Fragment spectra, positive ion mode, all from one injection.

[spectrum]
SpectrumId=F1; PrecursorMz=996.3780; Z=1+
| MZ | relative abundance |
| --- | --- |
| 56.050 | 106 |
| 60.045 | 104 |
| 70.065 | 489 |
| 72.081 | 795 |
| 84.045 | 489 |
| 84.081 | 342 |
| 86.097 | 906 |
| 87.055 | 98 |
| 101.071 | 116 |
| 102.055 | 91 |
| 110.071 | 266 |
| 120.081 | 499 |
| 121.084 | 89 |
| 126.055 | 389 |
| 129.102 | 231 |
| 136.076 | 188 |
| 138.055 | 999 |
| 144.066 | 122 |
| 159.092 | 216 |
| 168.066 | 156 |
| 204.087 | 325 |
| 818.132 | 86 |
By mass alone: 168.066 C8H10NO3+, 159.092 C10H11N2+, 144.066 C6H10NO3+, 138.055 C7H8NO2+, 136.076 C8H10NO+, 129.102 C6H13N2O+, 126.055 C6H8NO2+, 120.081 C8H10N+, 110.071 C5H8N3+, 102.055 C4H8NO2+, 101.071 C4H9N2O+, 87.055 C3H7N2O+, 86.097 C5H12N+, 84.081 C5H10N+, 84.045 C4H6NO+, 72.081 C4H10N+, 70.065 C4H8N+, 60.045 C2H6NO+, 56.050 C3H6N+. Possible markers: 159.092 (tryptophan immonium), 136.076 (tyrosine immonium), 120.081 (phenylalanine immonium). Formula: undetermined. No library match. Elutes at 4.4 min.

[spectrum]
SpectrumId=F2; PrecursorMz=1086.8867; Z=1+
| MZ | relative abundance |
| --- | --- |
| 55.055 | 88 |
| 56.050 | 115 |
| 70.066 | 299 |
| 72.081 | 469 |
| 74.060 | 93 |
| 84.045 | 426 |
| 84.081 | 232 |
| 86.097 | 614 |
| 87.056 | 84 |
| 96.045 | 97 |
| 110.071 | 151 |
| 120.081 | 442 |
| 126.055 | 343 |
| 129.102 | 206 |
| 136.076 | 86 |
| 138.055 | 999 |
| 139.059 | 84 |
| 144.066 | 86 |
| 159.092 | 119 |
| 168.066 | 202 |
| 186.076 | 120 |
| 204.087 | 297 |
By mass alone: 168.066 C8H10NO3+, 159.092 C10H11N2+, 144.066 C6H10NO3+, 138.055 C7H8NO2+, 136.076 C8H10NO+, 129.102 C6H13N2O+, 126.055 C6H8NO2+, 120.081 C8H10N+, 110.071 C5H8N3+, 96.045 C5H6NO+, 87.056 C3H7N2O+, 86.097 C5H12N+, 84.081 C5H10N+, 84.045 C4H6NO+, 74.060 C3H8NO+, 72.081 C4H10N+, 70.066 C4H8N+, 56.050 C3H6N+, 55.055 C4H7+. Possible markers: 120.081 (phenylalanine immonium), 110.071 (histidine immonium), 86.097 (leucine or isoleucine immonium). Formula: undetermined. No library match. Elutes at 4.1 min.

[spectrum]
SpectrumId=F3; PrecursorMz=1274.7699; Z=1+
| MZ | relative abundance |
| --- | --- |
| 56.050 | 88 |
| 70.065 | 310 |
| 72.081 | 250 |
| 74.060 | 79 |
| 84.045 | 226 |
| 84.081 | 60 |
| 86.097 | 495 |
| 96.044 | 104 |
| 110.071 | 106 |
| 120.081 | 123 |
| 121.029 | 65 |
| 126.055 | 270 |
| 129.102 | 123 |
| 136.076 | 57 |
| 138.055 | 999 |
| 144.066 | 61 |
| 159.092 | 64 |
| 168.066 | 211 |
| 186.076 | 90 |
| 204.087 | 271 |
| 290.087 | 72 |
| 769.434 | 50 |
By mass alone: 168.066 C8H10NO3+, 159.092 C10H11N2+, 144.066 C6H10NO3+, 138.055 C7H8NO2+, 136.076 C8H10NO+, 129.102 C6H13N2O+, 126.055 C6H8NO2+, 120.081 C8H10N+, 110.071 C5H8N3+, 96.044 C5H6NO+, 86.097 C5H12N+, 84.081 C5H10N+, 84.045 C4H6NO+, 74.060 C3H8NO+, 72.081 C4H10N+, 70.065 C4H8N+, 56.050 C3H6N+. Possible markers: 86.097 (leucine or isoleucine immonium), 84.045 (glutamate or glutamine fragment), 70.065 (proline immonium). Formula: undetermined. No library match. Elutes at 4.2 min.

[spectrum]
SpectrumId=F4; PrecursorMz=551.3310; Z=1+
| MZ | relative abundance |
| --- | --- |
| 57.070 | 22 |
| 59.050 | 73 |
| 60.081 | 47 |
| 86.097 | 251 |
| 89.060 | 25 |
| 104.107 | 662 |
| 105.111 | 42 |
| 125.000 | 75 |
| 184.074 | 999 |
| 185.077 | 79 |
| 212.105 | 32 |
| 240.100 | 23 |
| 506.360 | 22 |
By mass alone: 104.107 C5H14NO+, 86.097 C5H12N+, 59.050 C3H7O+. Possible markers: 104.107 (choline). Formula candidates: C27H48N2NaO8+, score 0.25. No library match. Elutes at 5.6 min.

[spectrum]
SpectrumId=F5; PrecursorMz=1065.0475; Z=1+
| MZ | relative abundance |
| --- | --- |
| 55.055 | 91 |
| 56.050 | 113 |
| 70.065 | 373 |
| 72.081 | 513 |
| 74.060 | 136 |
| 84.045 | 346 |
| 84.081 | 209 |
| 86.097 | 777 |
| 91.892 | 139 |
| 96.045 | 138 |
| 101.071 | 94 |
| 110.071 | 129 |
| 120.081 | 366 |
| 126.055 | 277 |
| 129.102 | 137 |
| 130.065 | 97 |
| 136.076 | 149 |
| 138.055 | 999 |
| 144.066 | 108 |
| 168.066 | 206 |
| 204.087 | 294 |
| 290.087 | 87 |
By mass alone: 168.066 C8H10NO3+, 144.066 C6H10NO3+, 138.055 C7H8NO2+, 136.076 C8H10NO+, 130.065 C9H8N+, 129.102 C6H13N2O+, 126.055 C6H8NO2+, 120.081 C8H10N+, 110.071 C5H8N3+, 101.071 C4H9N2O+, 96.045 C5H6NO+, 86.097 C5H12N+, 84.081 C5H10N+, 84.045 C4H6NO+, 74.060 C3H8NO+, 72.081 C4H10N+, 70.065 C4H8N+, 56.050 C3H6N+, 55.055 C4H7+. Possible markers: 120.081 (phenylalanine immonium), 86.097 (leucine or isoleucine immonium), 84.081 (lysine or pipecolate immonium). Formula: undetermined. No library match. Elutes at 4.5 min.

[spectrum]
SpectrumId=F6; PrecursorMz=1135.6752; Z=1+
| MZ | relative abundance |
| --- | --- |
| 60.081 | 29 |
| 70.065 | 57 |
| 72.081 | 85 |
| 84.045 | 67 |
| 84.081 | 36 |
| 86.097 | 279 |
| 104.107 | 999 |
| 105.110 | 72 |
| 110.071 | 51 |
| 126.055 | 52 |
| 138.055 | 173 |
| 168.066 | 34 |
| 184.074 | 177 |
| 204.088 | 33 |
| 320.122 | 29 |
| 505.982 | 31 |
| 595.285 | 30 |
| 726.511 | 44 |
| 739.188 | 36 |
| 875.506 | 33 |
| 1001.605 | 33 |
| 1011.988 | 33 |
A weak lead: LPC 22:6, C30H50NO7P, [2M+H]+. This ion alone may not settle the call. Confidence 0.53. Elutes at 4.9 min.
Peak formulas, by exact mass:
70.065 = C4H8N+
72.081 = C4H10N+
84.045 = C4H6NO+
86.097 = C5H12N+
104.107 = C5H14NO+
126.055 = C6H8NO2+
138.055 = C7H8NO2+
184.074 = C5H15NO4P+
726.511 = C47H68NO5+

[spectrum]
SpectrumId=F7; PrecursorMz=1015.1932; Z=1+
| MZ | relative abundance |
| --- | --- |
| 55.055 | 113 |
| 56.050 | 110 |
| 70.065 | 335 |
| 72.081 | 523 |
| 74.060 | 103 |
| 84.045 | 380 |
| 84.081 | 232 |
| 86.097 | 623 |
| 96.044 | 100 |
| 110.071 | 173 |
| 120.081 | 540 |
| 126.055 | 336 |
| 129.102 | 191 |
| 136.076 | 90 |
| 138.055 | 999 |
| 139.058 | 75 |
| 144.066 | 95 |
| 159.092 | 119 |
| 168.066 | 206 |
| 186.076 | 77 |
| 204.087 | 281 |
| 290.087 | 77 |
By mass alone: 168.066 C8H10NO3+, 159.092 C10H11N2+, 144.066 C6H10NO3+, 138.055 C7H8NO2+, 136.076 C8H10NO+, 129.102 C6H13N2O+, 126.055 C6H8NO2+, 120.081 C8H10N+, 110.071 C5H8N3+, 96.044 C5H6NO+, 86.097 C5H12N+, 84.081 C5H10N+, 84.045 C4H6NO+, 74.060 C3H8NO+, 72.081 C4H10N+, 70.065 C4H8N+, 56.050 C3H6N+, 55.055 C4H7+. Possible markers: 120.081 (phenylalanine immonium), 110.071 (histidine immonium), 86.097 (leucine or isoleucine immonium). Formula: undetermined. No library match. Elutes at 4.0 min.

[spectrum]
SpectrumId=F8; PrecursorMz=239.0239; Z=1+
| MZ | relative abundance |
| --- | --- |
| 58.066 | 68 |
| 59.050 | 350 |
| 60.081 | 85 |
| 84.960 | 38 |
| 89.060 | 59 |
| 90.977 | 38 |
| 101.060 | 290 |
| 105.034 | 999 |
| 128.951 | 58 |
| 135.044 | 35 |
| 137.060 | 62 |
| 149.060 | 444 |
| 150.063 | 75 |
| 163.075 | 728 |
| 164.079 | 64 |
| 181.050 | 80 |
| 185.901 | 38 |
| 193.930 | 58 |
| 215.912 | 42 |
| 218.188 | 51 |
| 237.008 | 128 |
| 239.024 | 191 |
By mass alone: 101.060 C5H9O2+, 89.060 C4H9O2+, 59.050 C3H7O+. Formula: undetermined. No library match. Elutes at 0.5 min.

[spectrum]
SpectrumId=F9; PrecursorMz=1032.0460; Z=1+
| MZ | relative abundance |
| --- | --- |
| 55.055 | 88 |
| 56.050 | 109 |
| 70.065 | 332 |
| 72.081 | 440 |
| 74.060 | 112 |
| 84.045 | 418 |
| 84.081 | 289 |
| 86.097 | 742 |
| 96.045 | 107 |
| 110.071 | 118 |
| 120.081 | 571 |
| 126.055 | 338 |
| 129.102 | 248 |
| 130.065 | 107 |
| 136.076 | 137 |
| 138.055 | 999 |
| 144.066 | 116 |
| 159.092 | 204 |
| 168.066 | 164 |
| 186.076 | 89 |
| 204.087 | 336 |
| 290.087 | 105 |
By mass alone: 168.066 C8H10NO3+, 159.092 C10H11N2+, 144.066 C6H10NO3+, 138.055 C7H8NO2+, 136.076 C8H10NO+, 130.065 C9H8N+, 129.102 C6H13N2O+, 126.055 C6H8NO2+, 120.081 C8H10N+, 110.071 C5H8N3+, 96.045 C5H6NO+, 86.097 C5H12N+, 84.081 C5H10N+, 84.045 C4H6NO+, 74.060 C3H8NO+, 72.081 C4H10N+, 70.065 C4H8N+, 56.050 C3H6N+, 55.055 C4H7+. Possible markers: 159.092 (tryptophan immonium), 120.081 (phenylalanine immonium), 86.097 (leucine or isoleucine immonium). Formula: undetermined. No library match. Elutes at 4.3 min.

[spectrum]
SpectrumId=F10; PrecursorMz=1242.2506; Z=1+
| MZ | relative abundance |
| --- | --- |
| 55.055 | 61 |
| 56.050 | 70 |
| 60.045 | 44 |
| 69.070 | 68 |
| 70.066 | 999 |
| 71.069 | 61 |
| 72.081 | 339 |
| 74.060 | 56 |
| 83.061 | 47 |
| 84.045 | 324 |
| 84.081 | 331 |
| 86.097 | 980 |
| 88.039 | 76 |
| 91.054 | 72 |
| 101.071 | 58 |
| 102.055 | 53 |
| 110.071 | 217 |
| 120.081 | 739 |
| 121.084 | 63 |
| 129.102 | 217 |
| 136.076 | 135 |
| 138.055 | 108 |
By mass alone: 138.055 C7H8NO2+, 136.076 C8H10NO+, 129.102 C6H13N2O+, 120.081 C8H10N+, 110.071 C5H8N3+, 102.055 C4H8NO2+, 101.071 C4H9N2O+, 91.054 C7H7+, 88.039 C3H6NO2+, 86.097 C5H12N+, 84.081 C5H10N+, 84.045 C4H6NO+, 74.060 C3H8NO+, 72.081 C4H10N+, 70.066 C4H8N+, 69.070 C5H9+, 56.050 C3H6N+, 55.055 C4H7+. Possible markers: 120.081 (phenylalanine immonium), 110.071 (histidine immonium), 86.097 (leucine or isoleucine immonium). Formula: undetermined. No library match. Elutes at 3.7 min.

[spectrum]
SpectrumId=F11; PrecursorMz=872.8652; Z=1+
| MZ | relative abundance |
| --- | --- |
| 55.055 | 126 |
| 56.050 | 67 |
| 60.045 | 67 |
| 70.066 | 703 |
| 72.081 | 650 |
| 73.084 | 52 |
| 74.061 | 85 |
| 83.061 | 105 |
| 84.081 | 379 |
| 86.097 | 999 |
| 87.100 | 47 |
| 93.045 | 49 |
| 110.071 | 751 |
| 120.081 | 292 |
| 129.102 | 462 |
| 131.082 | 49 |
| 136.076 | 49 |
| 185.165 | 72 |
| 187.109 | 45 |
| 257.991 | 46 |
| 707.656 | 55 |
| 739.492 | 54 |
By mass alone: 129.102 C6H13N2O+, 120.081 C8H10N+, 110.071 C5H8N3+, 86.097 C5H12N+, 84.081 C5H10N+, 83.061 C4H7N2+, 74.061 C3H8NO+, 72.081 C4H10N+, 70.066 C4H8N+, 60.045 C2H6NO+, 56.050 C3H6N+, 55.055 C4H7+. Possible markers: 120.081 (phenylalanine immonium), 110.071 (histidine immonium), 86.097 (leucine or isoleucine immonium). Formula: undetermined. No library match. Elutes at 3.6 min.

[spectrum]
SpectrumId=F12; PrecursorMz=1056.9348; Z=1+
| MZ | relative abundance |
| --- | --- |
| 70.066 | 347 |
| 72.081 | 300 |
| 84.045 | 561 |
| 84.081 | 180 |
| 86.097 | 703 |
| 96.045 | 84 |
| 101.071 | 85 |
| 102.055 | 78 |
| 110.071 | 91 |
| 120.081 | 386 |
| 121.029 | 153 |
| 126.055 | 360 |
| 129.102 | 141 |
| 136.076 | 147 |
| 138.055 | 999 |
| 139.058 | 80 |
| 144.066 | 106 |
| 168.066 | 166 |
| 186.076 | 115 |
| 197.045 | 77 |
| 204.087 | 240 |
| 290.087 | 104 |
By mass alone: 168.066 C8H10NO3+, 144.066 C6H10NO3+, 138.055 C7H8NO2+, 136.076 C8H10NO+, 129.102 C6H13N2O+, 126.055 C6H8NO2+, 120.081 C8H10N+, 110.071 C5H8N3+, 102.055 C4H8NO2+, 101.071 C4H9N2O+, 96.045 C5H6NO+, 86.097 C5H12N+, 84.081 C5H10N+, 84.045 C4H6NO+, 72.081 C4H10N+, 70.066 C4H8N+. Possible markers: 120.081 (phenylalanine immonium), 86.097 (leucine or isoleucine immonium), 84.081 (lysine or pipecolate immonium). Formula: undetermined. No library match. Elutes at 4.0 min.

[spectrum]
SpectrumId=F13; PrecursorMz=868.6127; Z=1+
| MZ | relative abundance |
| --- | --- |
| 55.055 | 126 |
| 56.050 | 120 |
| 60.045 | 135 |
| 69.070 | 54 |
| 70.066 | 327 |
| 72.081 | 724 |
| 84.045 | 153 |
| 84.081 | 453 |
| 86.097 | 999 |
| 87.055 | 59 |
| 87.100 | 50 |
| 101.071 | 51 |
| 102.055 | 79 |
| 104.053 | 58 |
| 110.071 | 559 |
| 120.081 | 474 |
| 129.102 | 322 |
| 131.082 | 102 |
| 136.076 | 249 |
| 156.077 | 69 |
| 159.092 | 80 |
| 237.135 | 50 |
By mass alone: 159.092 C10H11N2+, 156.077 C6H10N3O2+, 136.076 C8H10NO+, 131.082 C5H11N2O2+, 129.102 C6H13N2O+, 120.081 C8H10N+, 110.071 C5H8N3+, 102.055 C4H8NO2+, 101.071 C4H9N2O+, 87.055 C3H7N2O+, 86.097 C5H12N+, 84.081 C5H10N+, 84.045 C4H6NO+, 72.081 C4H10N+, 70.066 C4H8N+, 69.070 C5H9+, 60.045 C2H6NO+, 56.050 C3H6N+, 55.055 C4H7+. Possible markers: 136.076 (tyrosine immonium), 120.081 (phenylalanine immonium), 110.071 (histidine immonium). Formula: undetermined. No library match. Elutes at 3.7 min.

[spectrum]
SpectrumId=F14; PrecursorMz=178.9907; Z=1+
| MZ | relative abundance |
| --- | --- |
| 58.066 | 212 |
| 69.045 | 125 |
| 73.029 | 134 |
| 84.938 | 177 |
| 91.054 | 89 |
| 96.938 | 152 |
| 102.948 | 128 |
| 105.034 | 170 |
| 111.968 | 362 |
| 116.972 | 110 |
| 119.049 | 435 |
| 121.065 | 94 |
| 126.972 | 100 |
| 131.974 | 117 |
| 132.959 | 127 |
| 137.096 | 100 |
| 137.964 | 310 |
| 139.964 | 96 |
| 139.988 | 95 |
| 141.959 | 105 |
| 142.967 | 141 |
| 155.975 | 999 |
Likely inorganic or metal-containing ion. Confidence 0.80. Elutes at 3.5 min.

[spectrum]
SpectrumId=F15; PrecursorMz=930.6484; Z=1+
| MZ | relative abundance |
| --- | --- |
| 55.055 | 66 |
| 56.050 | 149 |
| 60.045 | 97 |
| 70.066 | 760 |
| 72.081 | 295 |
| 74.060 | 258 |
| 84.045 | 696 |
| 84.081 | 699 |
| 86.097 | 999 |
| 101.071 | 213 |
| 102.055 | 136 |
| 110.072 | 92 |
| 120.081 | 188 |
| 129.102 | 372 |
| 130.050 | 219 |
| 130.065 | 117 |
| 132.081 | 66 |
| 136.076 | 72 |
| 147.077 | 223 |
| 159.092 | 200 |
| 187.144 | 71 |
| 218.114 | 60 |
By mass alone: 159.092 C10H11N2+, 147.077 C5H11N2O3+, 136.076 C8H10NO+, 132.081 C9H10N+, 130.065 C9H8N+, 130.050 C5H8NO3+, 129.102 C6H13N2O+, 120.081 C8H10N+, 110.072 C5H8N3+, 102.055 C4H8NO2+, 101.071 C4H9N2O+, 86.097 C5H12N+, 84.081 C5H10N+, 84.045 C4H6NO+, 74.060 C3H8NO+, 72.081 C4H10N+, 70.066 C4H8N+, 60.045 C2H6NO+, 56.050 C3H6N+, 55.055 C4H7+. Possible markers: 159.092 (tryptophan immonium), 120.081 (phenylalanine immonium), 86.097 (leucine or isoleucine immonium). Formula: undetermined. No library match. Elutes at 4.2 min.

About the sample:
Species: Mus musculus
Acquired on: Q Exactive
Run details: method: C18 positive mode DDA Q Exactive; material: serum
Project: Maternal Infant Mouse Antibiotics
Tags: antibiotics, milk
